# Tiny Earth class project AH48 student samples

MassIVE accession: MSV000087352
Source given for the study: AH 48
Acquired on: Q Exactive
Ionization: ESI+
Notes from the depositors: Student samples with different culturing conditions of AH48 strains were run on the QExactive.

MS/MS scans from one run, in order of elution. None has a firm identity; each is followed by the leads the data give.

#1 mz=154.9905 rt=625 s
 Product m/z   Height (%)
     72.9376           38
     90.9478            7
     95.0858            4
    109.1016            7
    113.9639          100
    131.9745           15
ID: Likely inorganic or metal-containing ion. (p = 0.80)

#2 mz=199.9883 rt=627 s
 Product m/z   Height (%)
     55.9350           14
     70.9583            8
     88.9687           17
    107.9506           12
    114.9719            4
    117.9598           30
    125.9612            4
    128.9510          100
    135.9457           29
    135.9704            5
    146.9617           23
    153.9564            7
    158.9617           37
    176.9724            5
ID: Likely inorganic or metal-containing ion. (p = 0.80)

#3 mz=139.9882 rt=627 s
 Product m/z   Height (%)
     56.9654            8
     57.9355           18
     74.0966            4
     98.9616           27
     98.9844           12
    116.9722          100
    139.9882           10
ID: Likely inorganic or metal-containing ion. (p = 0.80)

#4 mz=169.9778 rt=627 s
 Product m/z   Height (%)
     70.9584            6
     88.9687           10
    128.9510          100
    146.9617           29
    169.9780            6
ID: Likely inorganic or metal-containing ion. (p = 0.80)

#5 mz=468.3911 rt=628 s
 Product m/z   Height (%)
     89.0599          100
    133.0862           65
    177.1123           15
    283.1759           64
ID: Ion C24H54NO7+, likely [M+NH4]+ of C24H50O7; structure open. Class: Organooxygen compounds. (p = 0.90).
Annotated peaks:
- 283.1759 C12H27O7+ (loss of C12H27N)
Ranked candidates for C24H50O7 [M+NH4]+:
- Hexaethylene glycol monododecyl ether, CCCCCCCCCCCCOCCOCCOCCOCCOCCOCCO 0.15
- CCCCCCCCCCC(C)OCCOCCOCCOCCOCCOCCO (in silico) 0.05
- CCCCCCCC(CCCC)OCCOCCOCCOCCOCCOCCO 0.04
- other 0.76

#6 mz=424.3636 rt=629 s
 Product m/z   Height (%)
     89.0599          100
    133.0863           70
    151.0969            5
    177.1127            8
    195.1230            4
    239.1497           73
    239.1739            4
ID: [M+NH4]+ of C22H46O6; probably Laureth-5, CCCCCCCCCCCCOCCOCCOCCOCCOCCO or a near isomer. Class: Organooxygen compounds. (p = 0.77).
Annotated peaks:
- 239.1497 C10H23O6+ (loss of C12H27N)
- 195.1230 C8H19O5+
- 151.0969 C6H15O4+
Ranked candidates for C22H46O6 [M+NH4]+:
- Laureth-5, CCCCCCCCCCCCOCCOCCOCCOCCOCCO 0.49
- CCCCCCCCCCC(C)OCCOCCOCCOCCOCCO 0.17
- CCCCCCCCCC(CC)OCCOCCOCCOCCOCCO 0.09
- CCCCCCCC(CCCC)OCCOCCOCCOCCOCCO 0.04
- other 0.21

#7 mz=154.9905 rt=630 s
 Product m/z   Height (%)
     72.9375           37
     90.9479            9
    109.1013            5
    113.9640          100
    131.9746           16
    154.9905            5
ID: Likely inorganic or metal-containing ion. (p = 0.80)

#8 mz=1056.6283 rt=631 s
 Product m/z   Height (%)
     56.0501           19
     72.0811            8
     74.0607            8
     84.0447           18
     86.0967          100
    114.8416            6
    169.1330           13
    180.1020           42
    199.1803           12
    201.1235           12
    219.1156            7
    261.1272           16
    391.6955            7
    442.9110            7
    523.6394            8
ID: Formula: undetermined. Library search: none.

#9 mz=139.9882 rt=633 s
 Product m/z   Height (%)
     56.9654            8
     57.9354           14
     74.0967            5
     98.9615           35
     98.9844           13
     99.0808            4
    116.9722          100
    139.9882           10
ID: Likely inorganic or metal-containing ion. (p = 0.80)

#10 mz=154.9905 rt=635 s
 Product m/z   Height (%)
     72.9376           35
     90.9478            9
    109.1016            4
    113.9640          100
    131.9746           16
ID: Likely inorganic or metal-containing ion. (p = 0.80)

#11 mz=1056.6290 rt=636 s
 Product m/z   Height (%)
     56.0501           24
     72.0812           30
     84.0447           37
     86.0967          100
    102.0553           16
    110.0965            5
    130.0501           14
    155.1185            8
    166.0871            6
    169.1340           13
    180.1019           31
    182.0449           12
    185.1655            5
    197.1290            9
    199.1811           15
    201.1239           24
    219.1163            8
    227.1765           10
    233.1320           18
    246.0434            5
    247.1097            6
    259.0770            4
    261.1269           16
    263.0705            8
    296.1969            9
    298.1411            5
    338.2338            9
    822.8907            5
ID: Formula: undetermined. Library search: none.

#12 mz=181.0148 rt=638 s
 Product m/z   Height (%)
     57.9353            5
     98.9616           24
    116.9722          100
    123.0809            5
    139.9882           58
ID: Likely inorganic or metal-containing ion. (p = 0.80)

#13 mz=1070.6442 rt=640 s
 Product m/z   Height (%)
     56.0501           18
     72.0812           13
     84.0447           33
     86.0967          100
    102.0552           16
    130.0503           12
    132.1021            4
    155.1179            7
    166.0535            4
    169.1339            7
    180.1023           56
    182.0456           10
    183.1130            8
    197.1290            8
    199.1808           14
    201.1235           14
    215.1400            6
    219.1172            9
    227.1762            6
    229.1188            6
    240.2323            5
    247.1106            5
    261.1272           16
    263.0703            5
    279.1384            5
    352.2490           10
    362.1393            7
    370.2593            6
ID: Best ion formula, uncertain: C52H92N7O14S+. (p = 0.80).
Annotated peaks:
- 240.2323 C15H30NO+
- 229.1188 C10H17N2O4+
- 227.1762 C12H23N2O2+
- 215.1400 C10H19N2O3+
- 201.1235 C9H17N2O3+
- 199.1808 C11H23N2O+
- 197.1290 C10H17N2O2+
- 183.1130 C9H15N2O2+
- 169.1339 C9H17N2O+
- 166.0535 C5H12NO3S+
- 155.1179 C8H15N2O+
- 132.1021 C6H14NO2+
- 130.0503 C5H8NO3+
- 102.0552 C4H8NO2+
- 86.0967 C5H12N+
- 84.0447 C4H6NO+
- 72.0812 C4H10N+
- 56.0501 C3H6N+

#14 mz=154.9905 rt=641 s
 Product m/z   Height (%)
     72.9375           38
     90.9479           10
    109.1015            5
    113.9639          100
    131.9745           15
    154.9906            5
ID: Likely inorganic or metal-containing ion. (p = 0.80)

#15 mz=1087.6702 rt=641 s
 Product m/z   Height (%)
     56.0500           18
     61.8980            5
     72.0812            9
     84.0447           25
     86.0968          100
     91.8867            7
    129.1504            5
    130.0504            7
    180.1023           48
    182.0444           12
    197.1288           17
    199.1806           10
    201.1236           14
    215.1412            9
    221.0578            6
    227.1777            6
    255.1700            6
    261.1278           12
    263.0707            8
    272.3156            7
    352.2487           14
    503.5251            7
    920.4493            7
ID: Best ion formula, uncertain: C52H95N8O14S+. Another ion of the same compound would help confirm this. (p = 0.75).
Annotated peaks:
- 255.1700 C13H23N2O3+
- 201.1236 C9H17N2O3+
- 199.1806 C11H23N2O+
- 182.0444 C8H8NO4+
- 130.0504 C5H8NO3+
- 86.0968 C5H12N+
- 84.0447 C4H6NO+
- 72.0812 C4H10N+
- 56.0500 C3H6N+
